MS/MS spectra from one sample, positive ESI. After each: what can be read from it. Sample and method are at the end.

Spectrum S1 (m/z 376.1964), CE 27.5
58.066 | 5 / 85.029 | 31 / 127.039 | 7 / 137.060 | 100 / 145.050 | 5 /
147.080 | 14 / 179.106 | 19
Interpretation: Tentatively COc1cc(CCC(C)O)ccc1OC1OC(CO)C(O)C(O)C1O or a related isomer (C17H26O8, [M+NH4]+). Confidence 0.52.
Peak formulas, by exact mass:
- 85.029 = C4H5O2+
- 127.039 = C6H7O3+
- 137.060 = C8H9O2+
- 145.050 = C6H9O4+
- 147.080 = C10H11O+
- 179.106 = C11H15O2+
Chance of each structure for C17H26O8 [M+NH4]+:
- 0.35 COc1cc(CCC(C)O)ccc1OC1OC(CO)C(O)C(O)C1O
- 0.65 something else

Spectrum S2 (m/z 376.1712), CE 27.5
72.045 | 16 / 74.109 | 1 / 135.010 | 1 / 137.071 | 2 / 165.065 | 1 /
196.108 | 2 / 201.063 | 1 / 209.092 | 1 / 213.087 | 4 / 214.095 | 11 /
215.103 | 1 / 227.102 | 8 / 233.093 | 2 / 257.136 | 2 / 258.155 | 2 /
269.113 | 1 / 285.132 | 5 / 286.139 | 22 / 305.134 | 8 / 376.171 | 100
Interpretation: Mass differences fit C6H12O6 to 196.108. By mass alone: 137.071 C7H9N2O+. No confident formula. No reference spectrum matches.

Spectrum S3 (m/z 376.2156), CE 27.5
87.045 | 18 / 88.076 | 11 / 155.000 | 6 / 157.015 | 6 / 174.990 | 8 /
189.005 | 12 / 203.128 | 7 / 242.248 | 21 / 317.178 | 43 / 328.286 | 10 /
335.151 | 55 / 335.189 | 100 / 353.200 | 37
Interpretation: By mass alone: 88.076 C4H10NO+, 87.045 C4H7O2+. No confident formula. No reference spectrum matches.

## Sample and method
Species named by the depositors: Coptis chinensis
Mass spectrometer: Q Exactive
Data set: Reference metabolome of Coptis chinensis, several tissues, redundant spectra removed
